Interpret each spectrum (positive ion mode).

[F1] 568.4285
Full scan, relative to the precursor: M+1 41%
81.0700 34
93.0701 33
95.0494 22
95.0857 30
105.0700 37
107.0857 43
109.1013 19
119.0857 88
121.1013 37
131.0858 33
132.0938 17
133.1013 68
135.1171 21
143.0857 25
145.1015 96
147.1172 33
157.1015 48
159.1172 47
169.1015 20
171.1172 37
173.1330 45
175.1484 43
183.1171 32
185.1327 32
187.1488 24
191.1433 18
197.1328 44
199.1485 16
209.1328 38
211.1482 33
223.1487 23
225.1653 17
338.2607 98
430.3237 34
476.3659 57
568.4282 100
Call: Best ion formula, uncertain: C36H59NO2P+. This ion alone may not settle the call. Observed at 0.9 min. CE 30.

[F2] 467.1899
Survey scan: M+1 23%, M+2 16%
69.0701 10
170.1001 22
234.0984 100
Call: Possibly a dimer of the ion at 234.0984. Low-mass fragments fit 69.0701 C5H9+. No confident formula. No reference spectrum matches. Observed at 1.0 min. CE 30.

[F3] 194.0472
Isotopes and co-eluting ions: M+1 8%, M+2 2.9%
69.0701 100 C5H9+
128.0530 67 C6H10NS+ (loss of CH3FS)
130.0488 65
133.0684 15
135.0639 13 C6H12FS+ (loss of CHNS)
194.0471 34 C7H13FNS2+ (precursor)
Call: Best ion formula, uncertain: C7H13FNS2+. (p = 0.50). Observed at 1.1 min. CE 30.
Structure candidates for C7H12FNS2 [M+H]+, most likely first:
  FCSCCCCCN=C=S (in silico) 0.17
  other 0.83

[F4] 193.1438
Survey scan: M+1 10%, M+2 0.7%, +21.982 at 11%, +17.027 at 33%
57.0339 5 C3H5O+
59.0495 100 C3H7O+
117.0911 5 C6H13O2+ (loss of C3H8O2)
Call: Ion C9H21O4+, likely [M+H]+ of C9H20O4; structure open. Class: Organooxygen compounds. (p = 0.98). Observed at 1.2 min. CE 30.
Structure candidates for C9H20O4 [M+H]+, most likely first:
  3-[3-(3-hydroxypropoxy)propoxy]propan-1-ol, OCCCOCCCOCCCO 0.15
  2-[2-(2-hydroxypropoxy)propoxy]propan-1-ol, CC(O)COC(C)COC(C)CO 0.07
  other 0.78

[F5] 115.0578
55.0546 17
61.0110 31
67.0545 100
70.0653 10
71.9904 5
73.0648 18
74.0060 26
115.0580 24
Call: Neutral losses: CH4S to 67.0545. Low-mass fragments fit 67.0545 C5H7+, 55.0546 C4H7+. No confident formula. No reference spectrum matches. Observed at 1.2 min. CE 30.

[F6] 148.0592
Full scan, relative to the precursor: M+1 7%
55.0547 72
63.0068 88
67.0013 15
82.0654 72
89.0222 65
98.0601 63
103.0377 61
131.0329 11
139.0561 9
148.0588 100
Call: Neutral losses: NH3 to 131.0329, CH3NO to 103.0377. Low-mass fragments fit 98.0601 C5H8NO+, 82.0654 C5H8N+. No confident formula. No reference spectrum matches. Observed at 1.2 min. CE 30.

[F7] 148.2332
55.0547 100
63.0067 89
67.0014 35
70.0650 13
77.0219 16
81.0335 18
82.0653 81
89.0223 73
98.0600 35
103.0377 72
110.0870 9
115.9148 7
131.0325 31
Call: No confident formula. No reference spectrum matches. The spectrum may be mixed. Observed at 1.3 min. CE 30.

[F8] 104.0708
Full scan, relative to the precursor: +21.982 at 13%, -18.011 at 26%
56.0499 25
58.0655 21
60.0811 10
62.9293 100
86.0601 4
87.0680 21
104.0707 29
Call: Ion C4H10NO2+, likely [M+H]+ of C4H9NO2; structure open. Observed at 1.3 min. CE 30.

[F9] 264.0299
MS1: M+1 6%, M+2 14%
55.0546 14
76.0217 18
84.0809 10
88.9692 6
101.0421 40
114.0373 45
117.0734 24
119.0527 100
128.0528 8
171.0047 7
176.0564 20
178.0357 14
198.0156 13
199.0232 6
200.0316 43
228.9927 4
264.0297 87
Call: Low-mass fragments fit 84.0809 C5H10N+, 55.0546 C4H7+. No confident formula. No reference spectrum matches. Observed at 1.4 min. CE 30.

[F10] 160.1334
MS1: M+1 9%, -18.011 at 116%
55.0546 27 C4H7+
57.0703 6 C4H9+
67.0545 7 C5H7+ (loss of C3H11NO2)
69.0337 8 C4H5O+ (loss of C4H13NO)
69.0702 6 C5H9+ (loss of C3H9NO2)
79.0543 14 C6H7+ (loss of C2H11NO2)
81.0700 8 C6H9+ (loss of C2H9NO2)
83.0856 44 C6H11+ (loss of C2H7NO2)
86.0602 5 C4H8NO+ (loss of C4H10O)
96.0809 5 C6H10N+ (loss of C2H8O2)
97.1013 85 C7H13+ (loss of CH5NO2)
100.0757 4 C5H10NO+ (loss of C3H8O)
100.1121 6 C6H14N+ (loss of C2H4O2)
107.0857 25 C8H11+ (loss of 2 H2O + NH3)
117.0575 37
125.0963 66 C8H13O+ (loss of H2O + NH3)
128.0496 26
129.0575 7
132.0811 4
142.1229 21 C8H16NO+ (loss of H2O)
143.1070 9 C8H15O2+ (loss of NH3)
145.0524 100
146.0603 10
160.1334 4 C8H18NO2+ (precursor)
Call: Ion formula C8H18NO2+; adduct and structure open. (p = 1.00). Observed at 1.4 min. CE 30.

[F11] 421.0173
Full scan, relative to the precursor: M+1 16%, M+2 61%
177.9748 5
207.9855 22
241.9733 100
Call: Reads as inorganic or metal-containing ion. (p = 0.80). Observed at 1.5 min. CE 30.

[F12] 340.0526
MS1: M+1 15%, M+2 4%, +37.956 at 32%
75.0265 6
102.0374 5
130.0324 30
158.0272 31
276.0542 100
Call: Ranked ion formulas (unconfirmed): C11H18NO7S2+, score 0.43. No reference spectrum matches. Observed at 1.5 min. CE 30.

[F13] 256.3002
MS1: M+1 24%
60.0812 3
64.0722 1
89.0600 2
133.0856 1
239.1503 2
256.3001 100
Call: [M]+ of C17H38N; a weak lead is Trimethyltetradecylammonium, CCCCCCCCCCCCCC[N+](C)(C)C or something close to it. Observed at 1.6 min. CE 30.

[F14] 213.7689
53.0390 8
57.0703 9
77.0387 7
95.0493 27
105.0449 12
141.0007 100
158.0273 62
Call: No confident formula. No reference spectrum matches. Observed at 2.9 min. CE 30.

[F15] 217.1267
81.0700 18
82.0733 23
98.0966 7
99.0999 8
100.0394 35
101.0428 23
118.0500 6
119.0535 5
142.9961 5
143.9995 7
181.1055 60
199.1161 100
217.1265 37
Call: Neutral losses: H2O to 199.1161, 2 H2O to 181.1055. Low-mass fragments fit 81.0700 C6H9+. No confident formula. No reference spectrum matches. Observed at 3.0 min. CE 30.

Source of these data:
Species: Arabidopsis thaliana
MS platform: Thermo Q Exactive HF hybrid Orbitrap
Material: plant tissue
Method: HILIC amide, positive mode
Dataset: Arabidopsis Nit1 knockout metabolomics
